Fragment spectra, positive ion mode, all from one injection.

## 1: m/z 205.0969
Large [> 20 %] | 188.0695 [C11H10NO2+ (loss of NH3)]; 146.0593 [C9H8NO+ (loss of C2H5NO)]; 205.0962 [C11H13N2O2+ precursor]; 189.0751
Small [≤ 20 %] | 144.0809 [C10H10N+ (loss of CH3NO2)]; 170.0624; 81.0722; 160.9671; 181.9508; 187.0972; 159.0915 [C10H11N2+ tryptophan immonium]; 142.0616; 195.0214; 118.0663 [C8H8N+ (loss of C3H5NO2)]
-> [M+H]+ of C11H12N2O2, probably Tryptophan, NC(Cc1c[nH]c2ccccc12)C(=O)O. A better scan would help confirm this. Retention 1.3 min.
Chance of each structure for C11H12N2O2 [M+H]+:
  Tryptophan, NC(Cc1c[nH]c2ccccc12)C(=O)O: 0.72
  not listed: 0.28

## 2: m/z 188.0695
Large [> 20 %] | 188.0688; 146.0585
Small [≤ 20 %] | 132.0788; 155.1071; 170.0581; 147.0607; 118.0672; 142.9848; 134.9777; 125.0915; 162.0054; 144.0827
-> Tentative composition C11H10NO2+. Retention 1.4 min.

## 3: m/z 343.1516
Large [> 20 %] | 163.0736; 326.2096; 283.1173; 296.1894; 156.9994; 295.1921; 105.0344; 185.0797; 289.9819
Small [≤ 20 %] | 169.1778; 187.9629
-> Tentative composition C20H23O5+. A better scan would help confirm this. Some main peaks are unassigned, so the spectrum may be mixed. Retention 1.4 min.

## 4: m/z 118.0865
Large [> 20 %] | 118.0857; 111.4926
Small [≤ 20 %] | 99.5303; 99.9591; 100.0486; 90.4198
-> Tentative composition C5H12NO2+. A better scan would help confirm this. Retention 1.4 min.

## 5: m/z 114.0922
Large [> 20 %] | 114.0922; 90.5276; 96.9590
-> Tentative composition C6H12NO+. A better scan would help confirm this. Retention 1.5 min.

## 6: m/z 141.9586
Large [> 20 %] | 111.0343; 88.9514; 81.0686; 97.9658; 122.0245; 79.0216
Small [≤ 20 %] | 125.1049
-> Tentative composition C4NO3S+. Another ion of the same compound would help confirm this. Some main peaks are unassigned, so the spectrum may be mixed. Retention 1.5 min.

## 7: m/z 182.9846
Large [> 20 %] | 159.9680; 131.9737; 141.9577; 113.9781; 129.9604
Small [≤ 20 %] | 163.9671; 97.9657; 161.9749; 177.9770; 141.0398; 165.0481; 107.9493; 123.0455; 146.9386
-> Reads as inorganic or metal-containing ion. A better scan would help confirm this. Retention 1.5 min.

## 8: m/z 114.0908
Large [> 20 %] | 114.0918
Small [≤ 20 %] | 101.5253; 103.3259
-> Tentative composition C6H12NO+. A better scan would help confirm this. Retention 1.5 min.

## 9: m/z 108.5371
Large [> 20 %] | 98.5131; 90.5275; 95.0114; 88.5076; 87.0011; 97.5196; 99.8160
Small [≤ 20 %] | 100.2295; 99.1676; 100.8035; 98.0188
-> Reads as inorganic or metal-containing ion. A better scan would help confirm this. Retention 1.5 min.

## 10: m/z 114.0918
Large [> 20 %] | 114.0914 [C6H12NO+ precursor]
Small [≤ 20 %] | 97.0647 [C6H9O+ (loss of NH3)]; 97.0294
-> The ion is C6H12NO+. A better scan would help confirm this. Retention 1.5 min.

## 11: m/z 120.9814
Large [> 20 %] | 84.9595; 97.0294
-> Reads as inorganic or metal-containing ion. A better scan would help confirm this. Retention 1.5 min.

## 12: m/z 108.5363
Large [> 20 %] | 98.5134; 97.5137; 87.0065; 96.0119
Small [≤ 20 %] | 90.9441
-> Reads as inorganic or metal-containing ion. A better scan would help confirm this. Retention 1.5 min.

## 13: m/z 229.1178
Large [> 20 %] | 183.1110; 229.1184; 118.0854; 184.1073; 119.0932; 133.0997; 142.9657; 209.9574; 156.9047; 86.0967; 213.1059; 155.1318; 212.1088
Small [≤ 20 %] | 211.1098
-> The ion is C10H17N2O4+. A better scan would help confirm this. Retention 1.6 min.

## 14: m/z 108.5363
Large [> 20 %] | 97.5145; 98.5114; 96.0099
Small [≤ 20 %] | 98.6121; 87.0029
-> Reads as inorganic or metal-containing ion. A better scan would help confirm this. Retention 1.6 min.

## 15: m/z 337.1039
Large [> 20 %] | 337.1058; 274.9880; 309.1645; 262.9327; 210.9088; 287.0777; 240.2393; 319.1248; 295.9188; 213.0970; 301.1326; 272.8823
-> Tentative composition C18H18NaO5+. Another ion of the same compound would help confirm this. Some main peaks are unassigned, so the spectrum may be mixed. Retention 1.6 min.

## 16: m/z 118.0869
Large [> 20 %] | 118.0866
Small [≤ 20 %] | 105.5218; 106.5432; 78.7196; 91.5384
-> Tentative composition C5H12NO2+. A better scan would help confirm this. Retention 1.7 min.

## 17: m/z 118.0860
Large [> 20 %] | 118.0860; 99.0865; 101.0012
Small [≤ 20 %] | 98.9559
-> Tentative composition C5H12NO2+. Retention 1.7 min.

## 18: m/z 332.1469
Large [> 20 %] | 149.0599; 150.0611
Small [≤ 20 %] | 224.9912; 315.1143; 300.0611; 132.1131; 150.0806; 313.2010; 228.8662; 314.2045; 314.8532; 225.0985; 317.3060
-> Tentative composition C18H22NO5+. A better scan would help confirm this. Retention 1.7 min.

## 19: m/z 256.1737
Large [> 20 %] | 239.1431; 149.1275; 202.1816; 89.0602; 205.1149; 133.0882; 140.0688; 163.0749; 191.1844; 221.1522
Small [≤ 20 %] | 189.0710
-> The ion is C10H26NO6+. A better scan would help confirm this. Some main peaks are unassigned, so the spectrum may be mixed. Retention 1.9 min.

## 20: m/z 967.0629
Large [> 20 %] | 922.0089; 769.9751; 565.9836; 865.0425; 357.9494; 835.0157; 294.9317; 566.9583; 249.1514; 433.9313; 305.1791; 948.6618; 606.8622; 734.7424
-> Precursor loses C2H7N to 922.0089, C5H8O4 to 835.0157. No confident formula. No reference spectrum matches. Retention 1.9 min.

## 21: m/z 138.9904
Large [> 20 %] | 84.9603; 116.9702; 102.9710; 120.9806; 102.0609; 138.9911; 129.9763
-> Probably not a sample metabolite as such: calcium adduct ion, CaCH7O5+. A better scan would help confirm this. Retention 2.0 min.

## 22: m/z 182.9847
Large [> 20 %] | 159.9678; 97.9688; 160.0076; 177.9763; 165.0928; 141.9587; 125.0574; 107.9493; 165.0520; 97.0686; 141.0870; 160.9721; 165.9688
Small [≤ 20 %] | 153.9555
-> Reads as inorganic or metal-containing ion. A better scan would help confirm this. Retention 2.1 min.

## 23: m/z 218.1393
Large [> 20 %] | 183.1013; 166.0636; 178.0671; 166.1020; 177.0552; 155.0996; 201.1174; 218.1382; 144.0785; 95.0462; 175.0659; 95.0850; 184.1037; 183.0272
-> Tentative composition C10H20NO4+. Some main peaks are unassigned, so the spectrum may be mixed. Retention 2.1 min.

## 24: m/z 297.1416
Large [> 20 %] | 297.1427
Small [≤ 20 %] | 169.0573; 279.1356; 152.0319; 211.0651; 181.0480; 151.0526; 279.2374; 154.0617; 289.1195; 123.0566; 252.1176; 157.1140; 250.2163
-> Tentative composition C12H22N2NaO5+. A better scan would help confirm this. Retention 2.1 min.

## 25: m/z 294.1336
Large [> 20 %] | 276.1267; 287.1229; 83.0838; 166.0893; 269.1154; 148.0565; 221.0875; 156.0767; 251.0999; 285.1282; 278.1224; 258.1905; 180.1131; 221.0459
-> Tentative composition C15H20NO5+. A better scan would help confirm this. Some main peaks are unassigned, so the spectrum may be mixed. Retention 2.1 min.

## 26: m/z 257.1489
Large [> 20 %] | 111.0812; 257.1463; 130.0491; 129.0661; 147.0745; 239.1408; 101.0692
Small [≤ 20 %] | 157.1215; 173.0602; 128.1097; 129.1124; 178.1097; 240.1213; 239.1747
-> Precursor loses NH3 to 240.1213. Fragments with one fitting formula: 129.1124 C5H13N4+. No confident formula. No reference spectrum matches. Retention 2.1 min.

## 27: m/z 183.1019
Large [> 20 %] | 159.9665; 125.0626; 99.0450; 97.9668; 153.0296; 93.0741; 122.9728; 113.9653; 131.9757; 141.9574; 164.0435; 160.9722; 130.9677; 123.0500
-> Fragments with one fitting formula: 99.0450 C5H7O2+. No confident formula. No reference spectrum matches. Retention 2.1 min.

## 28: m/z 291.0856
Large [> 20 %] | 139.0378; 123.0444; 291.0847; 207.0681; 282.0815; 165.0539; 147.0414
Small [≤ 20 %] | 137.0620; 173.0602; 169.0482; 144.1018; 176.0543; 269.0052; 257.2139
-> Tentatively epicatechin, Oc1cc(O)c2c(c1)OC(c1ccc(O)c(O)c1)C(O)C2 or a related isomer (C15H14O6, [M+H]+). Some main peaks are unassigned, so the spectrum may be mixed. Retention 2.2 min.

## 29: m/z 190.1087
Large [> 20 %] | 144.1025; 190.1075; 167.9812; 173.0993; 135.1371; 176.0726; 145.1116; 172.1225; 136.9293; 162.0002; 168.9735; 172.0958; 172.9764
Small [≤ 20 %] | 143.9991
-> The ion is C8H16NO4+. A better scan would help confirm this. Some main peaks are unassigned, so the spectrum may be mixed. Retention 2.2 min.

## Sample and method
Organism: Homo sapiens
Acquired on: maXis
Sample metadata: clinical group: healthy; material: skin swab, Armpit; treatment: personal products resumed; time: week 9; method: C18 positive ESI, maXis Q-TOF
Data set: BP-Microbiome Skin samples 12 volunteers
